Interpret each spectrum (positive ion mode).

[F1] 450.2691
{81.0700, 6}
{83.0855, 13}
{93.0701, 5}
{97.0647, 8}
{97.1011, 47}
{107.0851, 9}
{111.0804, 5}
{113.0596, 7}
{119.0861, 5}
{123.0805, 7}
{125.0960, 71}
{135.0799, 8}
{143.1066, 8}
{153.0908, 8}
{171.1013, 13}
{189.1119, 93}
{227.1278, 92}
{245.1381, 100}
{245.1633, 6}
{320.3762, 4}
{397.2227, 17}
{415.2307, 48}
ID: Ion formula probably C21H40NO9+. Eluted at 257 s.
Peak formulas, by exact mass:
  81.0700 C6H9+
  83.0855 C6H11+
  93.0701 C7H9+
  97.0647 C6H9O+
  97.1011 C7H13+
  107.0851 C8H11+
  111.0804 C7H11O+
  113.0596 C6H9O2+
  119.0861 C9H11+
  123.0805 C8H11O+
  125.0960 C8H13O+
  135.0799 C9H11O+
  143.1066 C8H15O2+
  153.0908 C9H13O2+
  171.1013 C9H15O3+
  189.1119 C9H17O4+
  227.1278 C12H19O4+
  245.1381 C12H21O5+
  397.2227 C21H33O7+ (loss of 2 H2O + NH3)
  415.2307 C21H35O8+ (loss of H2O + NH3)

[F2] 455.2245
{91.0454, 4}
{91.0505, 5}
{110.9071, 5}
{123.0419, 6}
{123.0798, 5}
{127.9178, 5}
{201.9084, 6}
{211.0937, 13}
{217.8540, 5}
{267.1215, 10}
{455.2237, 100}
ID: Ion formula probably C21H36NaO9+. Eluted at 258 s.
Peak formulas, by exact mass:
  123.0419 C5H8NaO2+
  123.0798 C8H11O+
  211.0937 C9H16NaO4+
  455.2237 C21H36NaO9+ (precursor)

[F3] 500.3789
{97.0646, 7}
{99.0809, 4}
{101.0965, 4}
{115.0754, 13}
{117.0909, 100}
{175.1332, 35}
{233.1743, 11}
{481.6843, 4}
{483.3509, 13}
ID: Likely PPG (8), CC(O)COC(C)COC(C)COC(C)COC(C)COC(C)COC(C)COC(C)CO (C24H50O9, [M+NH4]+). Estimated probability 0.77. Eluted at 259 s.
Peak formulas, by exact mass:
  97.0646 C6H9O+
  101.0965 C6H13O+
  115.0754 C6H11O2+
  117.0909 C6H13O2+
  175.1332 C9H19O3+
  233.1743 C12H25O4+
  483.3509 C24H51O9+ (loss of NH3)
Chance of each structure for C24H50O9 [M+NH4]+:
  PPG (8), CC(O)COC(C)COC(C)COC(C)COC(C)COC(C)COC(C)COC(C)CO 0.77
  OCCCOCCCOCCCOCCCOCCCOCCCOCCCOCCCO 0.05
  CC(O)COC(C)COC(C)COC(C)COCC(C)OCC(C)OCC(C)OCC(C)O 0.04
  other 0.14

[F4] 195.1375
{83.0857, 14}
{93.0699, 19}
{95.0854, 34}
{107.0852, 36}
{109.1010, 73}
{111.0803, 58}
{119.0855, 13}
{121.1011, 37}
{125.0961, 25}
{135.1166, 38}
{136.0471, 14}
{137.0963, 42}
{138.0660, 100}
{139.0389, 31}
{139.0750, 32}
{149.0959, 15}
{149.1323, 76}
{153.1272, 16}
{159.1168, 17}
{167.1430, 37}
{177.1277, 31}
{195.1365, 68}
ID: Ion formula C12H19O2+; adduct and structure open. Estimated probability 1.00. Eluted at 263 s.
Peak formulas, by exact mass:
  83.0857 C6H11+
  93.0699 C7H9+
  95.0854 C7H11+
  107.0852 C8H11+ (loss of C4H8O2)
  109.1010 C8H13+ (loss of C4H6O2)
  111.0803 C7H11O+ (loss of C5H8O)
  119.0855 C9H11+ (loss of C3H8O2)
  121.1011 C9H13+ (loss of C3H6O2)
  125.0961 C8H13O+ (loss of C4H6O)
  135.1166 C10H15+ (loss of C2H4O2)
  137.0963 C9H13O+ (loss of C3H6O)
  139.0750 C8H11O2+ (loss of C4H8)
  149.0959 C10H13O+ (loss of C2H6O)
  149.1323 C11H17+ (loss of CH2O2)
  153.1272 C10H17O+ (loss of C2H2O)
  159.1168 C12H15+ (loss of 2 H2O)
  167.1430 C11H19O+ (loss of CO)
  177.1277 C12H17O+ (loss of H2O)
  195.1365 C12H19O2+ (precursor)

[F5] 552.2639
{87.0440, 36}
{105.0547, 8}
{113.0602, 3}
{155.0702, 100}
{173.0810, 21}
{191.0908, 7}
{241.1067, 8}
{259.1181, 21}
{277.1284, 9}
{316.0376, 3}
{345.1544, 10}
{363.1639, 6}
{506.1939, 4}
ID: Likely CC(O)CC(=O)OC(C)CC(=O)OC(C)CC(=O)OC(C)CC(=O)OC(C)CC(=O)OC(C)CC(=O)O (C24H38O13, [M+NH4]+). Likely class: Carboxylic acids and derivatives. Estimated probability 0.76. Eluted at 265 s.
Peak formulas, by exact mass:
  87.0440 C4H7O2+
  105.0547 C4H9O3+
  155.0702 C8H11O3+
  173.0810 C8H13O4+
  191.0908 C8H15O5+
  241.1067 C12H17O5+
  259.1181 C12H19O6+
  277.1284 C12H21O7+
  345.1544 C16H25O8+
  363.1639 C16H27O9+
Chance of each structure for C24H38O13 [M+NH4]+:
  CC(O)CC(=O)OC(C)CC(=O)OC(C)CC(=O)OC(C)CC(=O)OC(C)CC(=O)OC(C)CC(=O)O 0.76
  other 0.24

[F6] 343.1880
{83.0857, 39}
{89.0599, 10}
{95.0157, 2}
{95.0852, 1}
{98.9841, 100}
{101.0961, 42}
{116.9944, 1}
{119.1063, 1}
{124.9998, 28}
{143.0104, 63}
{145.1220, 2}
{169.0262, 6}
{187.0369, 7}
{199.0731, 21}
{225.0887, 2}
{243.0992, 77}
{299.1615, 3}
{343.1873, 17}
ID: Tentatively bis(2-butoxyethyl) 2-hydroxyethyl phosphate, CCCCOCCOP(=O)(OCCO)OCCOCCCC (C14H31O7P, [M+H]+). Likely class: Organic phosphoric acids and derivatives. Estimated probability 0.63. Eluted at 267 s.
Peak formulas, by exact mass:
  83.0857 C6H11+
  89.0599 C4H9O2+
  98.9841 H4O4P+
  101.0961 C6H13O+
  124.9998 C2H6O4P+
  143.0104 C2H8O5P+
  169.0262 C4H10O5P+
  187.0369 C4H12O6P+
  199.0731 C6H16O5P+
  243.0992 C8H20O6P+
  343.1873 C14H32O7P+ (precursor)
Chance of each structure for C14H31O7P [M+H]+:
  bis(2-butoxyethyl) 2-hydroxyethyl phosphate, CCCCOCCOP(=O)(OCCO)OCCOCCCC 0.63
  CCCCOCCOCCOP(=O)(O)OCCOCCCC (in silico) 0.05
  other 0.32

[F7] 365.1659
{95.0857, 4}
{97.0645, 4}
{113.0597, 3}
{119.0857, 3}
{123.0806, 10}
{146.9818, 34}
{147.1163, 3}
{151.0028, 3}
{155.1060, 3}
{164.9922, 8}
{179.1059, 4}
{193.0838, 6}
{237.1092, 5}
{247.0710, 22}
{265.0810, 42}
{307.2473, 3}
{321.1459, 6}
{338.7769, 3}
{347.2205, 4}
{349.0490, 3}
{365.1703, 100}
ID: By mass alone: 147.1163 C11H15+, 123.0806 C8H11O+, 119.0857 C9H11+, 113.0597 C6H9O2+, 95.0857 C7H11+. No confident formula. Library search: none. Eluted at 268 s.

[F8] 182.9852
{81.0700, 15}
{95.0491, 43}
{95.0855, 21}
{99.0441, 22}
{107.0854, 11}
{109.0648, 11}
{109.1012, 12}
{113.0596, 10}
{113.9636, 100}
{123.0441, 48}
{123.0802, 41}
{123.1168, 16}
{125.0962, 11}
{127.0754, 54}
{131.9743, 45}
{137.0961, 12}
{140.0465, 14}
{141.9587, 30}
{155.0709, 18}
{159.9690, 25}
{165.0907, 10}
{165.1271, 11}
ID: Reads as iron adduct ion (FeC5H7N2O2+). This scan alone may not settle the call. Estimated probability 0.92. Eluted at 268 s.

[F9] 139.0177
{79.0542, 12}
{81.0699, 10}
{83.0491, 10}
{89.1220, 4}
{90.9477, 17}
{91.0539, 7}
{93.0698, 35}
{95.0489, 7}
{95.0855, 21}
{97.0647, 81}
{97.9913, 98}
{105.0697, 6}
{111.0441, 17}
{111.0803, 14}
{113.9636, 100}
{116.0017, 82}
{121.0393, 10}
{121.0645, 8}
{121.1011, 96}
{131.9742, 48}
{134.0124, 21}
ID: Likely inorganic or metal-containing ion. This scan alone may not settle the call. Estimated probability 0.78. Eluted at 272 s.

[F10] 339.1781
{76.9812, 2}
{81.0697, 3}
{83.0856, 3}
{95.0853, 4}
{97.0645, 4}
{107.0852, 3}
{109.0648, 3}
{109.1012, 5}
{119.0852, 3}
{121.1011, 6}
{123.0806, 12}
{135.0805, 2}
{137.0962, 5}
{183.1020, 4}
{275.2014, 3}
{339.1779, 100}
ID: Ion formula probably C16H28NaO6+. This ion alone may not settle the call. Estimated probability 0.79. Eluted at 274 s.
Peak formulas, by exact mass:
  81.0697 C6H9+
  83.0856 C6H11+
  95.0853 C7H11+
  97.0645 C6H9O+
  107.0852 C8H11+
  109.0648 C7H9O+
  109.1012 C8H13+
  119.0852 C9H11+
  121.1011 C9H13+
  123.0806 C8H11O+
  135.0805 C9H11O+
  137.0962 C9H13O+
  183.1020 C10H15O3+
  339.1779 C16H28NaO6+ (precursor)

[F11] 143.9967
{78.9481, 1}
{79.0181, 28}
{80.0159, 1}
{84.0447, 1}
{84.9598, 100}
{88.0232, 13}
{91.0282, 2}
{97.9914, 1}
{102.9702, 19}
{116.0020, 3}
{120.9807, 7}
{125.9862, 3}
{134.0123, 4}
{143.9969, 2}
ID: Reads as calcium adduct ion (CaC3H6NO3+). Estimated probability 0.58. Eluted at 274 s.

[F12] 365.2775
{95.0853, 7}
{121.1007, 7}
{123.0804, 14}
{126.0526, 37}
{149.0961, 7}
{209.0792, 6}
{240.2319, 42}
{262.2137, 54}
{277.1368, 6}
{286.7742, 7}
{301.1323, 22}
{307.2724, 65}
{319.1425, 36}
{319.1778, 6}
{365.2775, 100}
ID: Likely Lauramidopropyl betaine, CCCCCCCCCCCC(=O)NCCC[N+](C)(C)CC(=O)[O-] or a close isomer (C19H38N2O3, [M+Na]+). Likely class: Carboxylic acids and derivatives. Estimated probability 0.89. Eluted at 276 s.
Peak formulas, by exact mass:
  95.0853 C7H11+
  121.1007 C9H13+
  123.0804 C8H11O+
  126.0526 C4H9NNaO2+
  149.0961 C10H13O+
  240.2319 C15H30NO+
  262.2137 C15H29NNaO+
  307.2724 C17H36N2NaO+ (loss of C2H2O2)
  365.2775 C19H38N2NaO3+ (precursor)
Chance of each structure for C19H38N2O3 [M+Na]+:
  Lauramidopropyl betaine, CCCCCCCCCCCC(=O)NCCC[N+](C)(C)CC(=O)[O-] 0.89
  other 0.11

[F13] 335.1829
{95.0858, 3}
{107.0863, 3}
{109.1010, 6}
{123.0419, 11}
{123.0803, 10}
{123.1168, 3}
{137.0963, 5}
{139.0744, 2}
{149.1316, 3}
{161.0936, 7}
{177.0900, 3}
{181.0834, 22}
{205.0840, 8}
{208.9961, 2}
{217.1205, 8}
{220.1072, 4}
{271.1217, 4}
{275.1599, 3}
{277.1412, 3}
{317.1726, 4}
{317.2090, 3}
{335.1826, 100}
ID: Likely formula C17H28O5 ([M+Na]+, ion C17H28NaO5+). Estimated probability 0.78. Eluted at 281 s.
Peak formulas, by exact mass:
  95.0858 C7H11+
  107.0863 C8H11+
  109.1010 C8H13+
  123.0419 C5H8NaO2+
  123.0803 C8H11O+
  123.1168 C9H15+
  137.0963 C9H13O+
  149.1316 C11H17+
  161.0936 C9H14NaO+
  181.0834 C8H14NaO3+
  205.0840 C10H14NaO3+
  217.1205 C12H18NaO2+
  277.1412 C14H22NaO4+ (loss of C3H6O)
  317.1726 C17H26NaO4+ (loss of H2O)
  335.1826 C17H28NaO5+ (precursor)

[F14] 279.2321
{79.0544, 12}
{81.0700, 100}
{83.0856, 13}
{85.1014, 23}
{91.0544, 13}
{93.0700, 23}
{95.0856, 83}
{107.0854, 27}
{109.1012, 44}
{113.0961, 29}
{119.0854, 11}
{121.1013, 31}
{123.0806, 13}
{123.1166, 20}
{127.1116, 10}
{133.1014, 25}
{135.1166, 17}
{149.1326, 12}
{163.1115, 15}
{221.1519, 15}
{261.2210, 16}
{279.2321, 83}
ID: Probably FA 18:3, C18H30O2, as [M+H]+. Estimated probability 0.80. Eluted at 285 s.
Peak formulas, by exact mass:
  79.0544 C6H7+
  81.0700 C6H9+
  83.0856 C6H11+
  85.1014 C6H13+
  91.0544 C7H7+
  93.0700 C7H9+
  95.0856 C7H11+
  107.0854 C8H11+
  109.1012 C8H13+
  113.0961 C7H13O+
  119.0854 C9H11+
  121.1013 C9H13+
  123.0806 C8H11O+
  123.1166 C9H15+
  127.1116 C8H15O+
  133.1014 C10H13+
  135.1166 C10H15+
  149.1326 C11H17+
  163.1115 C11H15O+
  261.2210 C18H29O+ (loss of H2O)
  279.2321 C18H31O2+ (precursor)

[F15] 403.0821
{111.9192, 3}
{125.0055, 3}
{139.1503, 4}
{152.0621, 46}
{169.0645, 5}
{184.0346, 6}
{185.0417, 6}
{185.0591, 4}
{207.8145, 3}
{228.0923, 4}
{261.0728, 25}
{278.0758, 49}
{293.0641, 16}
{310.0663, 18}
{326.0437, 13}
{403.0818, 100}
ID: Likely formula C24H18O2S2 ([M+H]+, ion C24H19O2S2+). Likely class: Benzene and substituted derivatives. Estimated probability 0.73. Eluted at 287 s.
Peak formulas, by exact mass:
  125.0055 C6H5OS+
  152.0621 C12H8+•
  169.0645 C12H9O+
  184.0346 C12H8S+•
  185.0417 C12H9S+
  185.0591 C12H9O2+
  261.0728 C18H13S+
  278.0758 C18H14OS+•
  293.0641 C18H13O2S+
  326.0437 C18H14O2S2+•
  403.0818 C24H19O2S2+ (precursor)
Chance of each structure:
  1-(benzenesulfinyl)-4-[4-(benzenesulfinyl)phenyl]benzene, O=S(c1ccccc1)c1ccc(-c2ccc(S(=O)c3ccccc3)cc2)cc1 as [M+H]+ 0.44
  O=S(c1ccccc1)c1ccc([S+](=O)(c2ccccc2)c2ccccc2)cc1 as [M]+ (in silico) 0.04
  other 0.52

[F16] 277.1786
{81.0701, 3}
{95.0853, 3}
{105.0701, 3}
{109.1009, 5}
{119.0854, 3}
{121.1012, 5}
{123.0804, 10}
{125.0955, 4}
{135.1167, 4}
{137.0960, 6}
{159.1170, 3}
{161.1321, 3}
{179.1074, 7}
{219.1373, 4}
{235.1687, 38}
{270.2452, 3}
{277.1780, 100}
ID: Mass differences fit C2H2O to 235.1687. By mass alone: 161.1321 C12H17+, 159.1170 C12H15+, 137.0960 C9H13O+, 135.1167 C10H15+, 123.0804 C8H11O+, 121.1012 C9H13+, 119.0854 C9H11+, 109.1009 C8H13+, 105.0701 C8H9+, 95.0853 C7H11+, 81.0701 C6H9+. Candidate ion formulas, none certain: C17H25O3+ 0.49. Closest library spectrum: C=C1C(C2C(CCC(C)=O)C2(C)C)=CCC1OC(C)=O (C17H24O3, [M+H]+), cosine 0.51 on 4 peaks; too weak to name it. Eluted at 288 s.

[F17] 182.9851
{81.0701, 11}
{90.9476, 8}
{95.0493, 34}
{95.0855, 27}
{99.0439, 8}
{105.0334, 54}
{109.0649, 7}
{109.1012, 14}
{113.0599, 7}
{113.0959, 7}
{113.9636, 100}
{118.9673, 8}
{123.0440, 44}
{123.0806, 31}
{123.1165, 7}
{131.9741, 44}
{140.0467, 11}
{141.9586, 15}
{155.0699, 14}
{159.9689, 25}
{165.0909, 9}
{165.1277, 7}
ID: Reads as iron adduct ion (FeC5H7N2O2+). This scan alone may not settle the call. Estimated probability 0.86. Eluted at 289 s.

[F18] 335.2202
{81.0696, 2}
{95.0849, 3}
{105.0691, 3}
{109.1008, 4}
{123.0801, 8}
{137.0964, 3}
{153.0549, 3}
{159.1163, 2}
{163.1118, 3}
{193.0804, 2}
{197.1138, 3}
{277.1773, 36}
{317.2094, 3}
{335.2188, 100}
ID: By mass alone: 163.1118 C11H15O+, 159.1163 C12H15+, 153.0549 C8H9O3+, 137.0964 C9H13O+, 109.1008 C8H13+, 95.0849 C7H11+, 81.0696 C6H9+. Candidate ion formulas, none certain: C18H32NaO4+ 0.15. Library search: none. Eluted at 290 s.

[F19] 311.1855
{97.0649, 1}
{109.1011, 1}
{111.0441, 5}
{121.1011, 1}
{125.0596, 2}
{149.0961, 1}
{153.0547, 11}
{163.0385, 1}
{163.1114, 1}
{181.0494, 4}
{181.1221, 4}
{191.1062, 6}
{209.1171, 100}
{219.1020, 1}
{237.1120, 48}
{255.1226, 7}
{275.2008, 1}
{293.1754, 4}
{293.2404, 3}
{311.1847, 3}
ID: Likely formula C17H26O5 ([M+H]+, ion C17H27O5+). Estimated probability 0.88. Eluted at 291 s.
Peak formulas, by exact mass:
  111.0441 C6H7O2+
  153.0547 C8H9O3+
  181.0494 C9H9O4+
  191.1062 C12H15O2+
  209.1171 C12H17O3+
  237.1120 C13H17O4+ (loss of C4H10O)
  255.1226 C13H19O5+ (loss of C4H8)
  293.1754 C17H25O4+ (loss of H2O)
  311.1847 C17H27O5+ (precursor)

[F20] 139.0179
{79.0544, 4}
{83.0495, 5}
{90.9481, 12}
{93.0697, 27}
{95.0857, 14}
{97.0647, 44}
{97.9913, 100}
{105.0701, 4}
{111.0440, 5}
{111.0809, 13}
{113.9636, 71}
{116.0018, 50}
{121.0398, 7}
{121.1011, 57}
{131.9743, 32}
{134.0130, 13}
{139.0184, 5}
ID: Likely inorganic or metal-containing ion. This scan alone may not settle the call. Estimated probability 0.78. Eluted at 295 s.

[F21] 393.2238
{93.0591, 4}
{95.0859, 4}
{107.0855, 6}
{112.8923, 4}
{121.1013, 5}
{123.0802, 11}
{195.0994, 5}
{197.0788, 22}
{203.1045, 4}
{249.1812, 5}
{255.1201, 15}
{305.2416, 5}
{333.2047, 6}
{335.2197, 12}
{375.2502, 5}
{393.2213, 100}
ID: By mass alone: 121.1013 C9H13+, 107.0855 C8H11+, 95.0859 C7H11+. No confident formula. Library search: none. Eluted at 298 s.

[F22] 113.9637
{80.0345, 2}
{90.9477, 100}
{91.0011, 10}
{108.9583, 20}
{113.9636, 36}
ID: Likely inorganic or metal-containing ion. Estimated probability 0.80. Eluted at 299 s.

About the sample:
Mass spectrometer: Q Exactive
Run type: blank
Study: Homechem LCMS data
Repository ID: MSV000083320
